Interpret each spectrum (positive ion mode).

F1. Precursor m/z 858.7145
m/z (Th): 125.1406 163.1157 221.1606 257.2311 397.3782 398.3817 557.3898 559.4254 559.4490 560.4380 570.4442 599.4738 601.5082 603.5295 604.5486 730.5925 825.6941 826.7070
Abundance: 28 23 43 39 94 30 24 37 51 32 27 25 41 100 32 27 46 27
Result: Composition C53H96NO7+; not identified further. This scan alone may not settle the call. RT = 396 s CE 20.

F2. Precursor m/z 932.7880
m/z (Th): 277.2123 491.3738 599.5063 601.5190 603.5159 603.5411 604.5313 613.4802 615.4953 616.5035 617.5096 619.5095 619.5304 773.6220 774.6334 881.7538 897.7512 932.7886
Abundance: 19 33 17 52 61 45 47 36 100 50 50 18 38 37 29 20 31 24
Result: Composition C57H106NO8+; not identified further. Likely class: Glycerolipids. This scan alone may not settle the call. RT = 397 s CE 20.
Peak assignments: m/z 932.7886 C57H106NO8+ (precursor); m/z 897.7512 C57H101O7+ (loss of H2O + NH3); m/z 774.6334 C48H86O7+•; m/z 619.5304 C39H71O5+; m/z 616.5035 C39H68O5+•; m/z 615.4953 C39H67O5+; m/z 604.5313 C38H70NO4+; m/z 603.5159 C35H71O7+; m/z 601.5190 C39H69O4+; m/z 599.5063 C39H67O4+; m/z 491.3738 C30H51O5+

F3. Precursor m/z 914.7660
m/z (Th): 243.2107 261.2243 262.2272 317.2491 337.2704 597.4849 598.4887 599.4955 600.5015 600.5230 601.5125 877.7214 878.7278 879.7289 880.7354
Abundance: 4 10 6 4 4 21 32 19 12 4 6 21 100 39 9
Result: Best ion formula, uncertain: C57H102NO7+. The selected precursor is its M+2 isotope peak. RT = 397 s CE 20.

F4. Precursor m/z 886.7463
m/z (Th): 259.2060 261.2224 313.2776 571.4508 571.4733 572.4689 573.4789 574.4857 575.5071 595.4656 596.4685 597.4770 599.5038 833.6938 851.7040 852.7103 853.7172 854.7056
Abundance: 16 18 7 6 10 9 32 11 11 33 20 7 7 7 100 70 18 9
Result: Composition C55H100NO7+; not identified further. RT = 397 s CE 20.

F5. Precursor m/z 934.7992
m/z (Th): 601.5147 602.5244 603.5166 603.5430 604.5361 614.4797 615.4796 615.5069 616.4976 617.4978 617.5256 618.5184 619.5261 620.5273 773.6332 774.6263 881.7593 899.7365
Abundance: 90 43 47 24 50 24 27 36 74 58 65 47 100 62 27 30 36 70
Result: Composition C57H108NO8+; not identified further. Likely class: Fatty Acyls. This scan alone may not settle the call. RT = 397 s CE 20.
Peak assignments: m/z 881.7593 C57H101O6+ (loss of 2 H2O + NH3); m/z 620.5273 C38H70NO5+; m/z 619.5261 C39H71O5+; m/z 618.5184 C39H70O5+•; m/z 617.4978 C35H69O8+; m/z 615.4796 C35H67O8+; m/z 603.5166 C35H71O7+; m/z 602.5244 C39H70O4+•

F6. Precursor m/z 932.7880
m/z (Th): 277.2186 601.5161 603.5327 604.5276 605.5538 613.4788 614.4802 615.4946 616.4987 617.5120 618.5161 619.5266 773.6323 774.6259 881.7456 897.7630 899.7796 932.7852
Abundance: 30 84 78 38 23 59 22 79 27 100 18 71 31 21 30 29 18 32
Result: Composition C57H106NO8+; not identified further. Likely class: Glycerolipids. This scan alone may not settle the call. RT = 398 s CE 20.
Peak assignments: m/z 932.7852 C57H106NO8+ (precursor); m/z 881.7456 C56H99NO6+•; m/z 774.6259 C47H84NO7+; m/z 773.6323 C48H85O7+; m/z 619.5266 C39H71O5+; m/z 617.5120 C39H69O5+; m/z 615.4946 C39H67O5+; m/z 605.5538 C39H73O4+; m/z 603.5327 C39H71O4+; m/z 601.5161 C39H69O4+

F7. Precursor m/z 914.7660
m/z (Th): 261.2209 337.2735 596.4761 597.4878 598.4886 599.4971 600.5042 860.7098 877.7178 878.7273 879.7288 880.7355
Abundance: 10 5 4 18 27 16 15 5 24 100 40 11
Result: Best ion formula, uncertain: C57H102NO7+. The selected precursor is its M+2 isotope peak. RT = 398 s CE 20.

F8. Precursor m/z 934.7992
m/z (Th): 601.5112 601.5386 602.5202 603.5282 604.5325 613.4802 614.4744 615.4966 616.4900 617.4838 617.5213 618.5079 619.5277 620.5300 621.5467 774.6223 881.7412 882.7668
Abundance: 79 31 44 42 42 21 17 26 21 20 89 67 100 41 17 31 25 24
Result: Best ion formula, uncertain: C57H108NO8+. RT = 398 s CE 20.
Peak assignments: m/z 882.7668 C57H102O6+•; m/z 621.5467 C39H73O5+; m/z 619.5277 C39H71O5+; m/z 618.5079 C38H68NO5+; m/z 604.5325 C38H70NO4+; m/z 601.5386 C36H73O6+

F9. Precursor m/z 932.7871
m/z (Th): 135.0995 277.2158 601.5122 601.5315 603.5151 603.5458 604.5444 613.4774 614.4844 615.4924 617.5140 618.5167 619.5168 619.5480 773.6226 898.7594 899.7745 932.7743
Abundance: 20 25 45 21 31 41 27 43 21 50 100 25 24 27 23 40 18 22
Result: Best ion formula, uncertain: C57H106NO8+. RT = 399 s CE 20.
Peak assignments: m/z 898.7594 C57H102O7+•; m/z 619.5480 C36H75O7+; m/z 617.5140 C39H69O5+; m/z 604.5444 C39H72O4+•; m/z 277.2158 C18H29O2+

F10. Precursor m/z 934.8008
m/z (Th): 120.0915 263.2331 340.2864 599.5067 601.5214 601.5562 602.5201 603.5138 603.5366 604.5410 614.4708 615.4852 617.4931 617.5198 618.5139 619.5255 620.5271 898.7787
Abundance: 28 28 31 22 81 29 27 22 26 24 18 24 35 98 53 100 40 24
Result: Best ion formula, uncertain: C57H108NO8+. RT = 399 s CE 20.
Peak assignments: m/z 615.4852 C35H67O8+; m/z 604.5410 C39H72O4+•; m/z 603.5366 C39H71O4+; m/z 601.5562 C40H73O3+; m/z 601.5214 C39H69O4+; m/z 340.2864 C20H38NO3+

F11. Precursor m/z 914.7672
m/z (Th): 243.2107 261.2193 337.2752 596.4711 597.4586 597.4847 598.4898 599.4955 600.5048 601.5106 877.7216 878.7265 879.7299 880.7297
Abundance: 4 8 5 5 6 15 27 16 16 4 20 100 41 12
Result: Composition C57H102NO7+; not identified further. Likely class: Glycerolipids. The selected precursor is its M+2 isotope peak. RT = 400 s CE 20.

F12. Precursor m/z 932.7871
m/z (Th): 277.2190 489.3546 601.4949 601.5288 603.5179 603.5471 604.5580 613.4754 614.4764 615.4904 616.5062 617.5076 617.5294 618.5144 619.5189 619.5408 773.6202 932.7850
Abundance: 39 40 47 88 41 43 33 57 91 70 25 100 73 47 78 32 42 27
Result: Best ion formula, uncertain: C57H106NO8+. This scan alone may not settle the call. RT = 400 s CE 20.
Peak assignments: m/z 932.7850 C57H106NO8+ (precursor); m/z 773.6202 C47H83NO7+•; m/z 619.5189 C38H69NO5+•; m/z 616.5062 C39H68O5+•; m/z 603.5179 C35H71O7+

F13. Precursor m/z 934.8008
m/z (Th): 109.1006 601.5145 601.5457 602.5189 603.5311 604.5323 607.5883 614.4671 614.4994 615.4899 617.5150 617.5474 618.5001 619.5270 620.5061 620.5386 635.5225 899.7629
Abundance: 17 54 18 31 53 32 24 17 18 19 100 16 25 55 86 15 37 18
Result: Best ion formula, uncertain: C57H108NO8+. RT = 400 s CE 20.
Peak assignments: m/z 635.5225 C39H71O6+; m/z 620.5386 C39H72O5+•; m/z 620.5061 C34H70NO8+; m/z 619.5270 C39H71O5+; m/z 617.5474 C40H73O4+; m/z 617.5150 C39H69O5+; m/z 614.4994 C35H68NO7+; m/z 604.5323 C38H70NO4+; m/z 603.5311 C39H71O4+; m/z 601.5457 C39H71NO3+•; m/z 109.1006 C8H13+

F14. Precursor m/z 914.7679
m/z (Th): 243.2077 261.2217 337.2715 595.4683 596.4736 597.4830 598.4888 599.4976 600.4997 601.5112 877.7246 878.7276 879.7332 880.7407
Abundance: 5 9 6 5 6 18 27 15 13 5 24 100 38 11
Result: Composition C57H102NO7+; not identified further. Likely class: Glycerolipids. The selected precursor is its M+2 isotope peak. RT = 401 s CE 20.

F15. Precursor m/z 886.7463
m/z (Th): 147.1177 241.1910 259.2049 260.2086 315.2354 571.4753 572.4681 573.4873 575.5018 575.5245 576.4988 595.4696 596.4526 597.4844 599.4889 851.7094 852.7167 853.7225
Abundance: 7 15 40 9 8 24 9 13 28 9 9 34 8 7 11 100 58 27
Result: Best ion formula, uncertain: C55H100NO7+. RT = 401 s CE 20.
Peak assignments: m/z 852.7167 C55H96O6+•; m/z 851.7094 C55H95O6+ (loss of H2O + NH3); m/z 599.4889 C35H67O7+; m/z 597.4844 C39H65O4+; m/z 596.4526 C34H62NO7+; m/z 576.4988 C36H66NO4+; m/z 575.5245 C34H71O6+; m/z 575.5018 C37H67O4+; m/z 573.4873 C37H65O4+; m/z 572.4681 C36H62NO4+; m/z 571.4753 C37H63O4+; m/z 259.2049 C18H27O+; m/z 147.1177 C11H15+

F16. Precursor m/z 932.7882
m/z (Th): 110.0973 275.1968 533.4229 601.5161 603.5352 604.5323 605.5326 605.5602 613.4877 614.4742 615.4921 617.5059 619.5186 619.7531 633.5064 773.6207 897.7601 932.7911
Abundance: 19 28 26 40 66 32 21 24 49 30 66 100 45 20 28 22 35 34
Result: Best ion formula, uncertain: C57H106NO8+. RT = 401 s CE 20.
Peak assignments: m/z 932.7911 C57H106NO8+ (precursor); m/z 773.6207 C47H83NO7+•; m/z 633.5064 C39H69O6+; m/z 619.5186 C38H69NO5+•; m/z 605.5326 C35H73O7+; m/z 604.5323 C38H70NO4+; m/z 603.5352 C39H71O4+; m/z 601.5161 C39H69O4+; m/z 533.4229 C33H57O5+

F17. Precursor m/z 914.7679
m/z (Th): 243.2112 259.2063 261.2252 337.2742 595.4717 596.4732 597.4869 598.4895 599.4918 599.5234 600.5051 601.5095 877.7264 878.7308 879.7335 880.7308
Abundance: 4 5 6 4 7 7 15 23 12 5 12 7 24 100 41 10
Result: Composition C57H102NO7+; not identified further. Likely class: Glycerolipids. The selected precursor is its M+2 isotope peak. RT = 402 s CE 20.

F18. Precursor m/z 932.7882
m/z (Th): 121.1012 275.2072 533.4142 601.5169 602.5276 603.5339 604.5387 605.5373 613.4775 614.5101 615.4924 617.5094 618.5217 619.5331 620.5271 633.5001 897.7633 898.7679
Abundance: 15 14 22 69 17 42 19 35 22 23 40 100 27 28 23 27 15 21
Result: Best ion formula, uncertain: C57H106NO8+. RT = 402 s CE 20.

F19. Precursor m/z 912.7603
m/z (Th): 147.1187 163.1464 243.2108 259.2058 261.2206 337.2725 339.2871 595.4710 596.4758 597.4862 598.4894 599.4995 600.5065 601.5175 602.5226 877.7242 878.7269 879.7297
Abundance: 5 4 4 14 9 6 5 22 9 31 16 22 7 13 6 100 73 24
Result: Best ion formula, uncertain: C57H102NO7+. Likely class: Glycerolipids. RT = 403 s CE 20.
Peak assignments: m/z 878.7269 C56H96NO6+ (loss of CH6O); m/z 877.7242 C57H97O6+ (loss of H2O + NH3); m/z 601.5175 C39H69O4+; m/z 597.4862 C39H65O4+; m/z 595.4710 C39H63O4+; m/z 337.2725 C21H37O3+; m/z 261.2206 C18H29O+; m/z 259.2058 C18H27O+; m/z 243.2108 C18H27+

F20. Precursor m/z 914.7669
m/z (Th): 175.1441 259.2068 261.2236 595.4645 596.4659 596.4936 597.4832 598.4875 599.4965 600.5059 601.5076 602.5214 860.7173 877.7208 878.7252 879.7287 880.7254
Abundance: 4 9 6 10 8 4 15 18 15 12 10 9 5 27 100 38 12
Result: Composition C57H102NO7+; not identified further. The selected precursor is its M+2 isotope peak. RT = 403 s CE 20.

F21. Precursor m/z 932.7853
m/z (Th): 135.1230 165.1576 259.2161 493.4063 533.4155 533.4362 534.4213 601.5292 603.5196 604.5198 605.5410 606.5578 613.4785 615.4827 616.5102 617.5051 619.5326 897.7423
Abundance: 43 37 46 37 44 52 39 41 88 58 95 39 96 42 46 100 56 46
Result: Best ion formula, uncertain: C57H106NO8+. This scan alone may not settle the call. RT = 403 s CE 20.

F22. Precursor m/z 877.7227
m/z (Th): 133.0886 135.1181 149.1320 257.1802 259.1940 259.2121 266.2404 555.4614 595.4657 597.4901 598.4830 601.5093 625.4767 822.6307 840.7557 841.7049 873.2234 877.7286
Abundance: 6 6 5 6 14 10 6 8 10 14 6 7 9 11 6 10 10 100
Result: Best ion formula, uncertain: C55H98NaO6+. This spectrum alone may not be enough to confirm it. RT = 403 s CE 20.

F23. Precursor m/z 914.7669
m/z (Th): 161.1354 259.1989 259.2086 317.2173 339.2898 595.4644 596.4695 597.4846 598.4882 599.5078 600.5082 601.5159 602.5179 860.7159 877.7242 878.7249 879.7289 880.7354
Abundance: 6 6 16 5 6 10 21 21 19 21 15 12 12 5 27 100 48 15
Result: Composition C57H102NO7+; not identified further. Likely class: Glycerolipids. The selected precursor is its M+2 isotope peak. RT = 404 s CE 20.

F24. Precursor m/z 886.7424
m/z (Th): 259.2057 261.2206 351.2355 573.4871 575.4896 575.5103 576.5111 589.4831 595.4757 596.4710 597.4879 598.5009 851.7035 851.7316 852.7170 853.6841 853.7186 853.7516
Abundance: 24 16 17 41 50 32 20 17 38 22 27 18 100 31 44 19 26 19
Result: Best ion formula, uncertain: C55H100NO7+. RT = 404 s CE 20.
Peak assignments: m/z 853.7186 C54H95NO6+•; m/z 852.7170 C55H96O6+•; m/z 851.7316 C55H97NO5+•; m/z 598.5009 C35H68NO6+; m/z 597.4879 C39H65O4+; m/z 589.4831 C37H65O5+; m/z 576.5111 C37H68O4+•; m/z 575.4896 C33H67O7+; m/z 573.4871 C37H65O4+; m/z 261.2206 C18H29O+; m/z 259.2057 C18H27O+

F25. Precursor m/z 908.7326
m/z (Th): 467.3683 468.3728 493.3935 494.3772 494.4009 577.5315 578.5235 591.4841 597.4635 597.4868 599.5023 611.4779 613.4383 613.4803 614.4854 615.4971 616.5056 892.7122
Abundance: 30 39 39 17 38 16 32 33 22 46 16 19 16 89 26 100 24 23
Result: Best ion formula, uncertain: C57H98NO7+. This scan alone may not settle the call. RT = 404 s CE 20.
Peak assignments: m/z 892.7122 C57H96O7+•; m/z 615.4971 C39H67O5+; m/z 613.4803 C39H65O5+; m/z 611.4779 C35H65NO7+•; m/z 599.5023 C39H67O4+; m/z 597.4868 C39H65O4+; m/z 597.4635 C34H63NO7+•; m/z 591.4841 C36H65NO5+•; m/z 577.5315 C41H69O+; m/z 494.4009 C33H52NO2+; m/z 494.3772 C36H48N+; m/z 493.3935 C33H51NO2+•; m/z 468.3728 C35H48+•; m/z 467.3683 C35H47+

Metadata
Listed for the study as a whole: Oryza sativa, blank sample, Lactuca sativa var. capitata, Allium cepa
Instrument: Waters Xevo G2 Q-Tof
Run details: cultivar: Kurofune edamame; organism: Glycine max; tissue: seed
Data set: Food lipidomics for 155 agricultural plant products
